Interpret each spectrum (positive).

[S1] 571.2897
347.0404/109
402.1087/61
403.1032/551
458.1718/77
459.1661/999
[M+Na]+ of C27H50O7P2; best candidate, uncertain: Belfosdil, CCCCOP(=O)(CC(CCOc1ccccc1)CP(=O)(OCCCC)OCCCC)OCCCC. Class: Organic phosphonic acids and derivatives. RT 47.1 min.
Candidates for C27H50O7P2 [M+Na]+, with the chance of each: Belfosdil, CCCCOP(=O)(CC(CCOc1ccccc1)CP(=O)(OCCCC)OCCCC)OCCCC 0.57; none of these 0.43
Peak assignments: 347.0404: C11H18NaO7P2+; 403.1032: C15H26NaO7P2+; 459.1661: C19H34NaO7P2+

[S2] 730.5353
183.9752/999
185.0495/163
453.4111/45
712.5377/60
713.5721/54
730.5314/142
Best ion formula, uncertain: C40H77NO8P+. This scan alone may not settle the call. RT 47.1 min.

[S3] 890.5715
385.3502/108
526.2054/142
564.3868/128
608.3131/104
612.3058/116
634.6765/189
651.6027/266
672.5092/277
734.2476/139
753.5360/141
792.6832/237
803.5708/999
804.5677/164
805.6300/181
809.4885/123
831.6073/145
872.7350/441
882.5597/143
Best ion formula, uncertain: C46H85NO13P+. This ion alone may not settle the call. RT 47.2 min.

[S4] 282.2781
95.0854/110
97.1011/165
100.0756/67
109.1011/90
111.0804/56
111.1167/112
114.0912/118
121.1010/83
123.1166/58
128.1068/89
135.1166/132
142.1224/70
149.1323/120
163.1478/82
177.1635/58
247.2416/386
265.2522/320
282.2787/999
A weak lead: FA 18:1 amide, C18H35NO, [M+H]+. RT 47.2 min.
Peak assignments: 95.0854: C7H11+; 97.1011: C7H13+; 100.0756: C5H10NO+; 109.1011: C8H13+; 111.0804: C7H11O+; 111.1167: C8H15+; 114.0912: C6H12NO+; 121.1010: C9H13+; 123.1166: C9H15+; 128.1068: C7H14NO+; 135.1166: C10H15+; 142.1224: C8H16NO+; 149.1323: C11H17+; 247.2416: C18H31+ (H2O + NH3 lost); 265.2522: C18H33O+ (NH3 lost); 282.2787: C18H36NO+ precursor

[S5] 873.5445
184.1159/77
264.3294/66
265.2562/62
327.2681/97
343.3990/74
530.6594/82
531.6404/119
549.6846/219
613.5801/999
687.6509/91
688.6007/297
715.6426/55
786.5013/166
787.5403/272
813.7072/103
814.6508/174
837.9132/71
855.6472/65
A weak lead: PI 37:4, C46H81O13P, [M+H]+. This scan alone may not settle the call. RT 47.3 min.
Peak assignments: 327.2681: C23H35O+; 688.6007: C44H80O5+•; 786.5013: C42H75O11P+•

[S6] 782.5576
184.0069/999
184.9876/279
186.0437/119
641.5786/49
Best ion formula, uncertain: C44H79NO8P+. The selected precursor is its M+2 isotope peak. RT 47.4 min.

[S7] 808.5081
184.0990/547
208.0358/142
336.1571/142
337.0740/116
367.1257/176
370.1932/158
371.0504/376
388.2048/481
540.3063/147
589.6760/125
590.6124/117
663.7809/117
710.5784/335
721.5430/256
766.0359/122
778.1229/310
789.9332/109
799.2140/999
Best ion formula, uncertain: C44H75NO10P+. This scan alone may not settle the call. RT 47.4 min.

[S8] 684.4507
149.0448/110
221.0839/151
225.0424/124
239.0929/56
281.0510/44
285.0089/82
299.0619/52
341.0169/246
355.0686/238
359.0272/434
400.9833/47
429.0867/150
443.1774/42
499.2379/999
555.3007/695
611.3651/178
Reads as siloxane background ion. RT 47.4 min.

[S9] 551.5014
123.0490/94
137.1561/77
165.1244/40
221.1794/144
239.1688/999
Composition C35H67O4+; not identified further. This scan alone may not settle the call. RT 47.5 min.

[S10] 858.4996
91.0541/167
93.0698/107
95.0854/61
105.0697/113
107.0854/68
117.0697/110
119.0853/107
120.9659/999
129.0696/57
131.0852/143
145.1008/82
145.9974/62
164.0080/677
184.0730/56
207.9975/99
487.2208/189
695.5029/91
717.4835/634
Best ion formula, uncertain: C49H74NNaO8P+. Class: Glycerophospholipids. RT 47.6 min.
Peak assignments: 91.0541: C7H7+; 93.0698: C7H9+; 95.0854: C7H11+; 105.0697: C8H9+; 107.0854: C8H11+; 117.0697: C9H9+; 119.0853: C9H11+; 129.0696: C10H9+; 131.0852: C10H11+; 145.1008: C11H13+; 145.9974: C2H6NNaO3P+; 164.0080: C2H8NNaO4P+; 207.9975: C3H8NNaO6P+; 487.2208: C25H37NaO6P+; 717.4835: C47H66NaO4+

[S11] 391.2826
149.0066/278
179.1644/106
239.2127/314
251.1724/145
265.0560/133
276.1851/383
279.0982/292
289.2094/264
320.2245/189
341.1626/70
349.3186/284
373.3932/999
Best ion formula, uncertain: C24H39O4+. This scan alone may not settle the call. RT 47.7 min.

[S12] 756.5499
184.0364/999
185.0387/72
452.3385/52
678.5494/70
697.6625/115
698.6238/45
A weak lead: PC 34:3, C42H78NO8P, [M+H]+. RT 47.7 min.
Peak assignments: 184.0364: C4H11NO5P+

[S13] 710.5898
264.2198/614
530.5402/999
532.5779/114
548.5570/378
Ion C42H80NO7+, likely [M+H-H2O]+ of C42H81NO8; structure open. This scan alone may not settle the call. RT 47.8 min.
Peak assignments: 532.5779: C37H74N+

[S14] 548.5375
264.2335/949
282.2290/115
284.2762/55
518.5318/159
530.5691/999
Composition C36H70NO2+; not identified further. This scan alone may not settle the call. Some main peaks are unassigned, so the spectrum may be mixed. RT 47.9 min.

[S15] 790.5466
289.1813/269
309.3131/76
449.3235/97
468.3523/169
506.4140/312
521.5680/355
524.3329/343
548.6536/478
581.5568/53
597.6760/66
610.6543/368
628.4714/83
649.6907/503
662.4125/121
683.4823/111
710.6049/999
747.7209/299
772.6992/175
Best ion formula, uncertain: C42H80NO10S+. This scan alone may not settle the call. RT 47.9 min.

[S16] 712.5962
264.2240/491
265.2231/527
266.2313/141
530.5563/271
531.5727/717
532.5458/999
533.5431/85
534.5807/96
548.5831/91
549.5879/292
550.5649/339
Likely the lipid HexCer 36:1;O2 (C42H81NO8, [M+H-H2O]+). The selected precursor is its M+2 isotope peak. RT 47.9 min.

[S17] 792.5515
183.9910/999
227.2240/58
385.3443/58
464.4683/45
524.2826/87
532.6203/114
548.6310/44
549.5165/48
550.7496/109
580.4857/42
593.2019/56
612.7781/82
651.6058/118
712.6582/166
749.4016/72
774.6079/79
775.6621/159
Best ion formula, uncertain: C45H79NO8P+. RT 48.0 min.
Peak assignments: 183.9910: C7H5O4P+•; 385.3443: C27H45O+

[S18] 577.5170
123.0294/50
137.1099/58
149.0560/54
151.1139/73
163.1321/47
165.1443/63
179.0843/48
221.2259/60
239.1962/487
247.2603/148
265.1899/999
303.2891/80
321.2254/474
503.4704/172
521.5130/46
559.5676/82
Composition C37H69O4+; not identified further. This scan alone may not settle the call. RT 48.0 min.

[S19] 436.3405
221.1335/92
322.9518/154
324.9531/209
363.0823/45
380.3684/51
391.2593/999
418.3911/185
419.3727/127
Best ion formula, uncertain: C26H46NO4+. This scan alone may not settle the call. Some main peaks are unassigned, so the spectrum may be mixed. RT 48.1 min.

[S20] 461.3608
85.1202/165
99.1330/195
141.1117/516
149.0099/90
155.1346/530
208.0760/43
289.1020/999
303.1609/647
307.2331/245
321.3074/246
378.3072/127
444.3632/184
Composition C29H49O4+; not identified further. This scan alone may not settle the call. Some main peaks are unassigned, so the spectrum may be mixed. RT 48.1 min.

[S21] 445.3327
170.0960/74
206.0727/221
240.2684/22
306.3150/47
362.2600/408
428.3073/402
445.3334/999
Mass differences fit NH3 to 428.3073. Formula candidates: C28H46ClN2+ (score 0.64, explains 97%). Top candidate: [M+H]+ of C28H45ClN2. If C28H46ClN2+: peaks explained: 428.3073 C28H43ClN+, 362.2600 C23H37ClN+, 306.3150 C21H40N+, 240.2684 C16H34N+, 206.0727 C12H13ClN+, 170.0960 C12H12N+. RT 48.1 min.

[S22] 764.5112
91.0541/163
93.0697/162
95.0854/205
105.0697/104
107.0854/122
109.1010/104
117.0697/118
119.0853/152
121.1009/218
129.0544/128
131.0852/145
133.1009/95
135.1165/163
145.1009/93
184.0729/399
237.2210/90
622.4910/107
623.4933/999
Mass differences fit C2H8NO4P to 623.4933. By mass alone: 145.1009 C11H13+, 135.1165 C10H15+, 133.1009 C10H13+, 131.0852 C10H11+, 129.0544 C6H9O3+, 121.1009 C9H13+, 119.0853 C9H11+, 117.0697 C9H9+, 109.1010 C8H13+, 107.0854 C8H11+, 105.0697 C8H9+, 95.0854 C7H11+, 93.0697 C7H9+, 91.0541 C7H7+. RT 48.1 min.

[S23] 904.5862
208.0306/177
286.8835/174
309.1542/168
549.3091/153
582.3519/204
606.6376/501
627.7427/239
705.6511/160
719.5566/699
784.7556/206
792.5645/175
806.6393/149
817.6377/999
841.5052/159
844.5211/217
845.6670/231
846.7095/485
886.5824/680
Best ion formula, uncertain: C47H87NO13P+. This scan alone may not settle the call. RT 48.3 min.

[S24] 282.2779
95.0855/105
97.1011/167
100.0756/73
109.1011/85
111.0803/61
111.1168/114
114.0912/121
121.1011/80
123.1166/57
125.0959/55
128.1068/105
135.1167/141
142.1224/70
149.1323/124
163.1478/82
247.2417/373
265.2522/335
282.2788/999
A weak lead: FA 18:1 amide, C18H35NO, [M+H]+. RT 48.3 min.
Peak assignments: 95.0855: C7H11+; 97.1011: C7H13+; 100.0756: C5H10NO+; 109.1011: C8H13+; 111.0803: C7H11O+; 111.1168: C8H15+; 114.0912: C6H12NO+; 121.1011: C9H13+; 123.1166: C9H15+; 125.0959: C8H13O+; 128.1068: C7H14NO+; 135.1167: C10H15+; 142.1224: C8H16NO+; 149.1323: C11H17+; 247.2417: C18H31+ (H2O + NH3 lost); 265.2522: C18H33O+ (NH3 lost); 282.2788: C18H36NO+ precursor

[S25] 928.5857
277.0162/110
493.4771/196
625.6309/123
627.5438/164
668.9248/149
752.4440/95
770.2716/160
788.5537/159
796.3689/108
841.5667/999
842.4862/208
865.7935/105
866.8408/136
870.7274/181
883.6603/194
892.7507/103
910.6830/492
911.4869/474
Best ion formula, uncertain: C49H87NO13P+. This ion alone may not settle the call. RT 48.3 min.

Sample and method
Sample origin: Mus musculus
Acquired on: LTQ Orbitrap Velos
Study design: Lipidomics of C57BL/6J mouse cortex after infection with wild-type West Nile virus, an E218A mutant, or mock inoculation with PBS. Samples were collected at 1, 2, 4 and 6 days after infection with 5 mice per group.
This injection: treatment: mock (PBS); time: 4 days; method: LC-MS/MS lipidomics, positive mode, C18 150 mm; material: brain cortex; strain: C57BL/6J; extract: MPLEx chloroform/methanol, lipid phase
Project: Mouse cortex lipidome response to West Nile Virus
Tags: omics, lipidomics, WNV
Accession: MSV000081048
